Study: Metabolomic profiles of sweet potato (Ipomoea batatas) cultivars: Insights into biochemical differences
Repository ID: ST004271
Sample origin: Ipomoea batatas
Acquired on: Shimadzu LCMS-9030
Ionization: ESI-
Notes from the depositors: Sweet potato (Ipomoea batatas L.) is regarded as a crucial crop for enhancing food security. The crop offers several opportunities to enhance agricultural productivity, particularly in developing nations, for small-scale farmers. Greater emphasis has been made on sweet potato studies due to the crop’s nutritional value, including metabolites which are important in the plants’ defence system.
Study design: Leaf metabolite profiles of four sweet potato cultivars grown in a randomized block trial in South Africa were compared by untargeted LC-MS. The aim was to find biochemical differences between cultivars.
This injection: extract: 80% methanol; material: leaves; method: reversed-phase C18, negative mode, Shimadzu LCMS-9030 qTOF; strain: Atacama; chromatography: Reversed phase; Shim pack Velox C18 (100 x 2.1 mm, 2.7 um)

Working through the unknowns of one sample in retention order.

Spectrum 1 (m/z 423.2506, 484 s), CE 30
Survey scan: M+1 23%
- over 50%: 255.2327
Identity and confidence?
Best ion formula, uncertain: C20H40O7P-. This scan alone may not settle the call. (p = 0.86).
Fragment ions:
m/z 255.2327 C16H31O2-
Candidates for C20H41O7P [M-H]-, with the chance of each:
27% CCCCCCCCCCCCCCCC(=O)OCC(O)COP(=O)(O)OC
5% (2-methoxy-3-phosphonooxypropyl) hexadecanoate, CCCCCCCCCCCCCCCC(=O)OCC(COP(=O)(O)O)OC
3% (4-hexadecanoyloxy-4,4-dihydroxybutyl)phosphonic acid, CCCCCCCCCCCCCCCC(=O)OC(O)(O)CCCP(=O)(O)O
65% not listed

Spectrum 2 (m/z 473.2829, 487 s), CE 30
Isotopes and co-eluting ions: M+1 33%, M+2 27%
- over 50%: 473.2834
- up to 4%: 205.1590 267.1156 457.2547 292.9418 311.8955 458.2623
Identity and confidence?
C28H42O4P-; most likely C28H43O4P as [M-H]-. No structure assigned. This scan alone may not settle the call. (p = 0.92).
Fragment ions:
m/z 205.1590 C14H21O-
m/z 267.1156 C14H20O3P-
m/z 473.2834 precursor
Candidates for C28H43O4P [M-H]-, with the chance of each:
39% bis(2,4-ditert-butylphenyl) hydrogen phosphate, CC(C)(C)c1ccc(OP(=O)(O)Oc2ccc(C(C)(C)C)cc2C(C)(C)C)c(C(C)(C)C)c1
10% bis(3,5-ditert-butyl-4-hydroxyphenyl)phosphinic acid, CC(C)(C)c1cc(P(=O)(O)c2cc(C(C)(C)C)c(O)c(C(C)(C)C)c2)cc(C(C)(C)C)c1O
4% bis(3,5-ditert-butylphenyl) hydrogen phosphate, CC(C)(C)c1cc(OP(=O)(O)Oc2cc(C(C)(C)C)cc(C(C)(C)C)c2)cc(C(C)(C)C)c1
47% not listed

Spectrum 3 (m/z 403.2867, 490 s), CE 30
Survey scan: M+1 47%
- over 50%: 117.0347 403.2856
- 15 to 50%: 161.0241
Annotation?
C25H39O4-; most likely C25H40O4 as [M-H]-. No structure assigned. Class: Benzene and substituted derivatives. (p = 0.98).
Fragment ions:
m/z 117.0347 C8H5O-
m/z 161.0241 C9H5O3-
m/z 403.2856 precursor
Candidates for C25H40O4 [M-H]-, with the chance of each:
16% bis(2-ethylhexyl) 2-phenylpropanedioate, CCCCC(CC)COC(=O)C(C(=O)OCC(CC)CCCC)c1ccccc1
11% hexadecyl 3-(3,4-dihydroxyphenyl)prop-2-enoate, CCCCCCCCCCCCCCCCOC(=O)C=Cc1ccc(O)c(O)c1
4% bis(2-ethylhexyl) cyclohepta-1,3,6-triene-1,2-dicarboxylate, CCCCC(CC)COC(=O)C1=C(C(=O)OCC(CC)CCCC)C=CCC=C1
69% not listed

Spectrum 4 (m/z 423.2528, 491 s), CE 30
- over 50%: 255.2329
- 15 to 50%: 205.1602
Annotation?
Best ion formula, uncertain: C20H40O7P-. This scan alone may not settle the call. (p = 0.86).
Fragment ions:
m/z 205.1602 C14H21O-
m/z 255.2329 C16H31O2-
Candidates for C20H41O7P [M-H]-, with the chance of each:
27% CCCCCCCCCCCCCCCC(=O)OCC(O)COP(=O)(O)OC
5% (2-methoxy-3-phosphonooxypropyl) hexadecanoate, CCCCCCCCCCCCCCCC(=O)OCC(COP(=O)(O)O)OC
3% (4-hexadecanoyloxy-4,4-dihydroxybutyl)phosphonic acid, CCCCCCCCCCCCCCCC(=O)OC(O)(O)CCCP(=O)(O)O
65% not listed

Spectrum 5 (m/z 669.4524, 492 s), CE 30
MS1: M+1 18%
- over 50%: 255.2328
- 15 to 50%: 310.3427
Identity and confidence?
C37H66O8P-; most likely C37H67O8P as [M-H]-. No structure assigned. Class: Glycerophospholipids. This scan alone may not settle the call. (p = 0.93).
Fragment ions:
m/z 255.2328 C16H31O2-

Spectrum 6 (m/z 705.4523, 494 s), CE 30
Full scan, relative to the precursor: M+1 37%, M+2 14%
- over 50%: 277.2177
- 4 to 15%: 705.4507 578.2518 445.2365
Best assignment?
C40H66O8P-; most likely C40H67O8P as [M-H]-. No structure assigned. Class: Glycerophospholipids. (p = 0.99).
Fragment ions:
m/z 277.2177 C18H29O2-
m/z 445.2365 C22H38O7P-
m/z 705.4507 precursor
Candidates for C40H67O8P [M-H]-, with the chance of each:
30% CCC=CCC=CCC=CCCCCCCCC(=O)OCC(COP(=O)(O)OC)OC(=O)CCCCCCCC=CCC=CCC=CCC
5% CCC=CCC=CCC=CCC=CCCCCCCC(=O)OC(COC(=O)CCCCCCCC=CCC=CCCC)COP(=O)(O)OC
65% not listed

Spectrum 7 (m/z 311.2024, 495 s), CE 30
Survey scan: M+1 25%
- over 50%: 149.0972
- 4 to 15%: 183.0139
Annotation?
C21H27O2-; most likely C21H28O2 as [M-H]-. No structure assigned. Class: Benzene and substituted derivatives. (p = 0.78).
Fragment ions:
m/z 149.0972 C10H13O-
Candidates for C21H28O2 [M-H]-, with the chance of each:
10% 2-[(3,5-diethyl-2-hydroxyphenyl)methyl]-4,6-diethylphenol, CCc1cc(CC)c(O)c(Cc2cc(CC)cc(CC)c2O)c1
7% Cc1cc(Cc2cc(C)c(C(C)C)cc2O)c(O)cc1C(C)C
6% 2-tert-butyl-6-[(3-tert-butyl-2-hydroxyphenyl)methyl]phenol, CC(C)(C)c1cccc(Cc2cccc(C(C)(C)C)c2O)c1O
6% 4-tert-butyl-2-[(5-tert-butyl-2-hydroxyphenyl)methyl]phenol, CC(C)(C)c1ccc(O)c(Cc2cc(C(C)(C)C)ccc2O)c1
71% not listed

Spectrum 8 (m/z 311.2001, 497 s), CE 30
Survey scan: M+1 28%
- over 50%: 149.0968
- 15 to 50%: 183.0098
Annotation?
C21H27O2-; most likely C21H28O2 as [M-H]-. No structure assigned. Class: Benzene and substituted derivatives. (p = 0.78).
Fragment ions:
m/z 149.0968 C10H13O-
Candidates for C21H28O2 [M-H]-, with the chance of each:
10% 2-[(3,5-diethyl-2-hydroxyphenyl)methyl]-4,6-diethylphenol, CCc1cc(CC)c(O)c(Cc2cc(CC)cc(CC)c2O)c1
7% Cc1cc(Cc2cc(C)c(C(C)C)cc2O)c(O)cc1C(C)C
6% 2-tert-butyl-6-[(3-tert-butyl-2-hydroxyphenyl)methyl]phenol, CC(C)(C)c1cccc(Cc2cccc(C(C)(C)C)c2O)c1O
6% 4-tert-butyl-2-[(5-tert-butyl-2-hydroxyphenyl)methyl]phenol, CC(C)(C)c1ccc(O)c(Cc2cc(C(C)(C)C)ccc2O)c1
71% not listed

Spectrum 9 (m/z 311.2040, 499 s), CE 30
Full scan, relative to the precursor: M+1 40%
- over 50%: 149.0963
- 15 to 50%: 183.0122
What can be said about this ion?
C21H27O2-; most likely C21H28O2 as [M-H]-. No structure assigned. (p = 0.78).
Fragment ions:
m/z 149.0963 C10H13O-
Candidates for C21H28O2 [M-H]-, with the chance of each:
10% 2-[(3,5-diethyl-2-hydroxyphenyl)methyl]-4,6-diethylphenol, CCc1cc(CC)c(O)c(Cc2cc(CC)cc(CC)c2O)c1
7% Cc1cc(Cc2cc(C)c(C(C)C)cc2O)c(O)cc1C(C)C
6% 2-tert-butyl-6-[(3-tert-butyl-2-hydroxyphenyl)methyl]phenol, CC(C)(C)c1cccc(Cc2cccc(C(C)(C)C)c2O)c1O
6% 4-tert-butyl-2-[(5-tert-butyl-2-hydroxyphenyl)methyl]phenol, CC(C)(C)c1ccc(O)c(Cc2cc(C(C)(C)C)ccc2O)c1
71% not listed

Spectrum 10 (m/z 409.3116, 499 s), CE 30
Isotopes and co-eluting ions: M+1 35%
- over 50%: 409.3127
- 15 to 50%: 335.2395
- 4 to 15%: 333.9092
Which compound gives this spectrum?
Composition C28H41O2-; not identified further. This scan alone may not settle the call.

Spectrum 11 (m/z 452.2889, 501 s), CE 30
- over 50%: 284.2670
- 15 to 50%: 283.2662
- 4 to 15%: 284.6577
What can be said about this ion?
Best ion formula, uncertain: C22H44O7P-. The selected precursor is its M+1 isotope peak.

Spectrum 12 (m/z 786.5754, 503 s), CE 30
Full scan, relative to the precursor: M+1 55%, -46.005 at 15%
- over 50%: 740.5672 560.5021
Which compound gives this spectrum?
Composition C43H80NO11-; not identified further. Class: Sphingolipids. (p = 1.00).
Fragment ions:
m/z 560.5021 C36H66NO3-
m/z 740.5672 C42H78NO9- (loss of CH2O2)

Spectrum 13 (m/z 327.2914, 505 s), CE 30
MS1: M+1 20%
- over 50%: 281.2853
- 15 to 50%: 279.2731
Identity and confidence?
Composition C20H39O3-; not identified further. Class: Fatty Acyls. (p = 1.00).
Fragment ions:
m/z 281.2853 C19H37O- (loss of CH2O2)

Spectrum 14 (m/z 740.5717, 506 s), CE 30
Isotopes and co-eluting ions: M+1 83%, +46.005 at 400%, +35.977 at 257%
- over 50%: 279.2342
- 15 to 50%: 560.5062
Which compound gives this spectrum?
Best ion formula, uncertain: C42H78NO9-. This scan alone may not settle the call.

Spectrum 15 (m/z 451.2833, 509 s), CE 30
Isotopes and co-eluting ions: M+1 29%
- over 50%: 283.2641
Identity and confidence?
[M-H]- of C22H45O7P; a weak lead is CCCCCCCCCCCCCCCCCC(=O)OCC(O)COP(=O)(O)OC or something close to it. This scan alone may not settle the call. (p = 0.63).
Fragment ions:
m/z 283.2641 C18H35O2-
Candidates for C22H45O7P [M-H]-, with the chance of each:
63% CCCCCCCCCCCCCCCCCC(=O)OCC(O)COP(=O)(O)OC
37% not listed

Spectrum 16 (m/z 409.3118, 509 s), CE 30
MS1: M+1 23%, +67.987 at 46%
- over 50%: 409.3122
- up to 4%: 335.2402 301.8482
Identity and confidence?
Composition C28H41O2-; not identified further. This scan alone may not settle the call.

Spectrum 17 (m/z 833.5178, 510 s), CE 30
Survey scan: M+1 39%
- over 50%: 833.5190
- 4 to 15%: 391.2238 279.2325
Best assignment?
Probably PI 34:2, C43H79O13P, as [M-H]-. (p = 0.86).
Fragment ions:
m/z 279.2325 C18H31O2-
m/z 391.2238 C19H36O6P-
m/z 833.5190 precursor

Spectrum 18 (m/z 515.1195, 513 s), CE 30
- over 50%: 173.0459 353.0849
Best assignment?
Likely 3,4-di-O-caffeoylquinic acid, O=C(C=Cc1ccc(O)c(O)c1)OC1CC(O)(C(=O)O)CC(O)C1OC(=O)C=Cc1ccc(O)c(O)c1 or a close isomer (C25H24O12, [M-H]-). Class: Cinnamic acids and derivatives. (p = 0.75).
Fragment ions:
m/z 173.0459 C7H9O5-
Candidates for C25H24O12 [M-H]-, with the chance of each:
7% 3,4-di-O-caffeoylquinic acid, O=C(C=Cc1ccc(O)c(O)c1)OC1CC(O)(C(=O)O)CC(O)C1OC(=O)C=Cc1ccc(O)c(O)c1
7% Isochlorogenic acid A, O=C(C=Cc1ccc(O)c(O)c1)OC1CC(O)(C(=O)O)CC(OC(=O)C=Cc2ccc(O)c(O)c2)C1O
6% O=C(C=Cc1ccc(O)c(O)c1)OC1CC(O)(C(=O)O)CC(O)C1OC(=O)C=Cc1cc(O)cc(O)c1
6% Cynarin, O=C(C=Cc1ccc(O)c(O)c1)OC1CC(OC(=O)C=Cc2ccc(O)c(O)c2)(C(=O)O)CC(O)C1O
4% O=C(C=Cc1ccc(O)c(O)c1)OC1CCC(O)(C(=O)O)C(O)C1OC(=O)C=Cc1ccc(O)c(O)c1
70% not listed

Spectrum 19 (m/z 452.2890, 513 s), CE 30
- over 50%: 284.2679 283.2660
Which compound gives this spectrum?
Best ion formula, uncertain: C22H44O7P-. The selected precursor is its M+1 isotope peak.

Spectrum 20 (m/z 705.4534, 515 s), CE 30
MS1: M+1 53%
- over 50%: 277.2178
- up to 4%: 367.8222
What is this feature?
[M-H]- of C40H67O8P; a weak lead is CCC=CCC=CCC=CCCCCCCCC(=O)OCC(COP(=O)(O)OC)OC(=O)CCCCCCCC=CCC=CCC=CCC or something close to it. Class: Glycerophospholipids. This scan alone may not settle the call. (p = 0.68).
Fragment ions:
m/z 277.2178 C18H29O2-
Candidates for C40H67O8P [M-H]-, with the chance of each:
68% CCC=CCC=CCC=CCCCCCCCC(=O)OCC(COP(=O)(O)OC)OC(=O)CCCCCCCC=CCC=CCC=CCC
4% CCC=CCC=CCC=CCC=CCCCCCCC(=O)OC(COC(=O)CCCCCCCC=CCC=CCCC)COP(=O)(O)OC
28% not listed

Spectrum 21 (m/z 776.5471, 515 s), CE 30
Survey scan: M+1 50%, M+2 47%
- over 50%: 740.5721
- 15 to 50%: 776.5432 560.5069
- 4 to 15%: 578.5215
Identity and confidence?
Best ion formula, uncertain: C42H79ClNO9-. This ion alone may not settle the call.

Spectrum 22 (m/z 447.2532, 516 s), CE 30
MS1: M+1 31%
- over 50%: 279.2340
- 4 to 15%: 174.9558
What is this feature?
Best ion formula, uncertain: C22H40O7P-. This scan alone may not settle the call.

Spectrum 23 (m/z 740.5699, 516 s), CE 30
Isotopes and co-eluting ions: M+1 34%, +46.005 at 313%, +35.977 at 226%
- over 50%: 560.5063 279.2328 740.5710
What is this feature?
Tentatively the lipid HexCer 36:2;O3 (C42H79NO9, [M-H]-). (p = 0.68).
Fragment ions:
m/z 279.2328 C18H31O2-
m/z 560.5063 C36H66NO3-
m/z 740.5710 precursor

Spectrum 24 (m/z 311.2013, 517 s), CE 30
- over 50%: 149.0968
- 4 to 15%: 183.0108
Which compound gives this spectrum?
C21H27O2-; most likely C21H28O2 as [M-H]-. No structure assigned. (p = 0.78).
Fragment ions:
m/z 149.0968 C10H13O-
Candidates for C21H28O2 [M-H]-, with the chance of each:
10% 2-[(3,5-diethyl-2-hydroxyphenyl)methyl]-4,6-diethylphenol, CCc1cc(CC)c(O)c(Cc2cc(CC)cc(CC)c2O)c1
7% Cc1cc(Cc2cc(C)c(C(C)C)cc2O)c(O)cc1C(C)C
6% 2-tert-butyl-6-[(3-tert-butyl-2-hydroxyphenyl)methyl]phenol, CC(C)(C)c1cccc(Cc2cccc(C(C)(C)C)c2O)c1O
6% 4-tert-butyl-2-[(5-tert-butyl-2-hydroxyphenyl)methyl]phenol, CC(C)(C)c1ccc(O)c(Cc2cc(C(C)(C)C)ccc2O)c1
71% not listed

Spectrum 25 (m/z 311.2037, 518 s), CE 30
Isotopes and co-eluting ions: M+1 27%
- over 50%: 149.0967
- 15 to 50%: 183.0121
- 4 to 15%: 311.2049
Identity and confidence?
C21H27O2-; most likely C21H28O2 as [M-H]-. No structure assigned. Class: Benzene and substituted derivatives. (p = 0.78).
Fragment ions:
m/z 149.0967 C10H13O-
m/z 311.2049 precursor
Candidates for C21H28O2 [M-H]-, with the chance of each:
10% 2-[(3,5-diethyl-2-hydroxyphenyl)methyl]-4,6-diethylphenol, CCc1cc(CC)c(O)c(Cc2cc(CC)cc(CC)c2O)c1
7% Cc1cc(Cc2cc(C)c(C(C)C)cc2O)c(O)cc1C(C)C
6% 2-tert-butyl-6-[(3-tert-butyl-2-hydroxyphenyl)methyl]phenol, CC(C)(C)c1cccc(Cc2cccc(C(C)(C)C)c2O)c1O
6% 4-tert-butyl-2-[(5-tert-butyl-2-hydroxyphenyl)methyl]phenol, CC(C)(C)c1ccc(O)c(Cc2cc(C(C)(C)C)ccc2O)c1
71% not listed
